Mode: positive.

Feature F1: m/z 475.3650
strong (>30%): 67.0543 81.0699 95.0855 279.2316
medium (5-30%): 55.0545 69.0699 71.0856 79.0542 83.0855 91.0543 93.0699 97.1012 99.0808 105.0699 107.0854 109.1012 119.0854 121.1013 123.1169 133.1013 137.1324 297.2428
Small ions: 137.1324 C10H17+, 133.1013 C10H13+, 123.1169 C9H15+, 121.1013 C9H13+, 119.0854 C9H11+, 109.1012 C8H13+, 107.0854 C8H11+, 105.0699 C8H9+, 99.0808 C6H11O+, 97.1012 C7H13+, 95.0855 C7H11+, 93.0699 C7H9+, 91.0543 C7H7+, 83.0855 C6H11+, 81.0699 C6H9+, 79.0542 C6H7+, 71.0856 C5H11+, 69.0699 C5H9+, 67.0543 C5H7+, 55.0545 C4H7+. Ranked ion formulas (unconfirmed): C27H47N4O3+ (100% of fragment height). Retention 6.8 min.

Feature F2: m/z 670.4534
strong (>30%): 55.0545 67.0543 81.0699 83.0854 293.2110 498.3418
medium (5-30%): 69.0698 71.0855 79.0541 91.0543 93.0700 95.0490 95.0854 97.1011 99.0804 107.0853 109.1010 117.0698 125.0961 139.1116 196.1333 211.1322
Ranked ion formulas (unconfirmed): C36H64NO10+ (100% of fragment height). If C36H64NO10+: fragments: 498.3418 C27H48NO7+, 293.2110 C18H29O3+, 211.1322 C12H19O3+, 196.1333 C11H18NO2+, 139.1116 C9H15O+, 125.0961 C8H13O+, 117.0698 C9H9+, 109.1010 C8H13+, 107.0853 C8H11+, 99.0804 C6H11O+, 97.1011 C7H13+, 95.0854 C7H11+, 95.0490 C6H7O+, 93.0700 C7H9+, 91.0543 C7H7+, 83.0854 C6H11+, 81.0699 C6H9+, 79.0541 C6H7+, 71.0855 C5H11+, 69.0698 C5H9+, 67.0543 C5H7+, 55.0545 C4H7+. Retention 6.8 min.

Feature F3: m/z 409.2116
strong (>30%): 107.0491 [C7H7O+] 229.1333 [C14H17N2O+] 303.1699 [C17H23N2O3+] 409.2104 [precursor]
medium (5-30%): 67.0542 [C5H7+] 71.0855 [C5H11+] 79.0541 [C6H7+] 81.0698 [C6H9+] 91.0540 [C7H7+] 93.0699 [C7H9+] 95.0856 [C7H11+] 105.0698 [C8H9+] 119.0857 [C9H11+] 166.0860 [C9H12NO2+] 198.0910 [C13H12NO+] 201.1384 [C13H17N2+] 213.1023 [C13H13N2O+] 214.1089 271.1429 287.1387 [C16H19N2O3+] 302.1629 [C17H22N2O3+•] 322.1627
Ion formula probably C24H29N2O4+. Retention 6.9 min.

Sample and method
Organism or sample type: Mus musculus
Instrument: Q Exactive
Dataset: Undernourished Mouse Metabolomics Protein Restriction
